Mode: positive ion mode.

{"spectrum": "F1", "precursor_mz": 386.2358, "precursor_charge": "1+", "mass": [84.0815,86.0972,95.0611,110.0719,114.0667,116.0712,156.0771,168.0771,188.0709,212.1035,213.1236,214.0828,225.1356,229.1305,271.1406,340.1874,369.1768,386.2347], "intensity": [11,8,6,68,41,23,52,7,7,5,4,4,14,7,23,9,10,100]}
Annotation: Small ions: 168.0771 C7H10N3O2+, 156.0771 C6H10N3O2+, 116.0712 C5H10NO2+, 95.0611 C5H7N2+, 86.0972 C5H12N+, 84.0815 C5H10N+. Elutes at 2.6 min.

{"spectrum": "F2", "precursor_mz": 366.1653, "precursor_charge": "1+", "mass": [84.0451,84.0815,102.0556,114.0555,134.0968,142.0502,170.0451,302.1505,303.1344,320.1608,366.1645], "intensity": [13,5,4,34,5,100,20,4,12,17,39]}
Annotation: C15H25N3NaO6+; most likely C15H25N3O6 as [M+Na]+. No structure assigned. Another ion of the same compound would help confirm this. Estimated probability 0.71. Elutes at 2.6 min.
Fragment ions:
m/z 84.0451 C4H6NO+
m/z 84.0815 C5H10N+
m/z 102.0556 C4H8NO2+
m/z 114.0555 C5H8NO2+
m/z 134.0968 C9H12N+
m/z 142.0502 C6H8NO3+
m/z 170.0451 C7H8NO4+
m/z 366.1645 C15H25N3NaO6+ precursor

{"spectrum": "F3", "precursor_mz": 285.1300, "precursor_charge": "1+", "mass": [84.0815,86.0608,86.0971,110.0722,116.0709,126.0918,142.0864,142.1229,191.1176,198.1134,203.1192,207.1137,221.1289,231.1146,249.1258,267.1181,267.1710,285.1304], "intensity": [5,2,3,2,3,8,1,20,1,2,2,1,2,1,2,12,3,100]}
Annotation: Small ions: 116.0709 C5H10NO2+, 86.0608 C4H8NO+, 84.0815 C5H10N+. Tentative formulas, best first: C9H21N2O8+ (score 0.23, explains 66%). Elutes at 2.6 min.

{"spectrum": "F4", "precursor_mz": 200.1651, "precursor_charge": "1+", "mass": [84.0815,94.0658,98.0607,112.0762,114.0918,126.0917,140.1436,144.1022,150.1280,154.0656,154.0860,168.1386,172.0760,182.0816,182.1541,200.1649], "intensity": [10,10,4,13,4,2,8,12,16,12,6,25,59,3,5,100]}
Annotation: Tentative composition C11H22NO2+. Estimated probability 0.69. Elutes at 2.6 min.
Fragment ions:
m/z 84.0815 C5H10N+
m/z 94.0658 C6H8N+
m/z 98.0607 C5H8NO+
m/z 112.0762 C6H10NO+
m/z 114.0918 C6H12NO+
m/z 126.0917 C7H12NO+
m/z 140.1436 C9H18N+
m/z 144.1022 C7H14NO2+
m/z 150.1280 C10H16N+
m/z 168.1386 C10H18NO+
m/z 182.1541 C11H20NO+
m/z 200.1649 C11H22NO2+ precursor

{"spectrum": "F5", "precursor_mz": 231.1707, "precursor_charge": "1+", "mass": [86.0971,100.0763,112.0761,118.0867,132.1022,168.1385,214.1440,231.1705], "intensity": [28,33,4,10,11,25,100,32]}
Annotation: [M+H]+ of C11H22N2O3; a weak lead is 2-(5-aminopentanoylamino)-4-methylpentanoic acid, CC(C)CC(NC(=O)CCCCN)C(=O)O or something close to it. Estimated probability 0.64. Elutes at 2.6 min.
Structure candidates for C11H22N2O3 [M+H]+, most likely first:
0.64 2-(5-aminopentanoylamino)-4-methylpentanoic acid, CC(C)CC(NC(=O)CCCCN)C(=O)O
0.36 none of these
Fragment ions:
m/z 86.0971 C5H12N+
m/z 100.0763 C5H10NO+
m/z 112.0761 C6H10NO+
m/z 118.0867 C5H12NO2+
m/z 132.1022 C6H14NO2+
m/z 168.1385 C10H18NO+
m/z 214.1440 C11H20NO3+
m/z 231.1705 C11H23N2O3+ precursor

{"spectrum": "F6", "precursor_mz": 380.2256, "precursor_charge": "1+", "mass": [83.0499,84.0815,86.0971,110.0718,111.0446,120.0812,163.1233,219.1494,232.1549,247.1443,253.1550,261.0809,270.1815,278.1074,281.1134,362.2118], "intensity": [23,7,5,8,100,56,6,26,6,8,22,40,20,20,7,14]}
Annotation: Small ions: 163.1233 C10H15N2+, 120.0812 C8H10N+, 111.0446 C6H7O2+, 84.0815 C5H10N+, 83.0499 C5H7O+. Elutes at 2.5 min.

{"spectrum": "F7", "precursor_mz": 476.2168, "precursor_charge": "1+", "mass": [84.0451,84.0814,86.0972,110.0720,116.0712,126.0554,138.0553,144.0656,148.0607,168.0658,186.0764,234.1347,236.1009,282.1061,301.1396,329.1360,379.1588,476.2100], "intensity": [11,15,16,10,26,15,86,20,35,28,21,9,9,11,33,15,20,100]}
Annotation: Small ions: 144.0656 C6H10NO3+, 138.0553 C7H8NO2+, 126.0554 C6H8NO2+, 116.0712 C5H10NO2+, 86.0972 C5H12N+, 84.0814 C5H10N+, 84.0451 C4H6NO+. Elutes at 2.6 min.

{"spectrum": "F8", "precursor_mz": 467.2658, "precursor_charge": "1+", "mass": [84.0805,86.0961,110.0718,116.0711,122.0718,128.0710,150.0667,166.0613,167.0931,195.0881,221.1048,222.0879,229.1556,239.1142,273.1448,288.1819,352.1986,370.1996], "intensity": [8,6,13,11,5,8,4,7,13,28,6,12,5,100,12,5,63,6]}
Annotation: Small ions: 128.0710 C6H10NO2+, 116.0711 C5H10NO2+, 86.0961 C5H12N+, 84.0805 C5H10N+. Elutes at 2.6 min.

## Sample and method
Sample origin: Mus musculus
Instrument: Q Exactive
Study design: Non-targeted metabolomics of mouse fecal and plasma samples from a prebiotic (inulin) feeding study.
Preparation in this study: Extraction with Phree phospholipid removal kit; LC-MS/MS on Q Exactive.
Extract: Phree phospholipid removal kit
Material: feces
Treatment: inulin prebiotic
Title: Plasma and Fecal Samples
Repository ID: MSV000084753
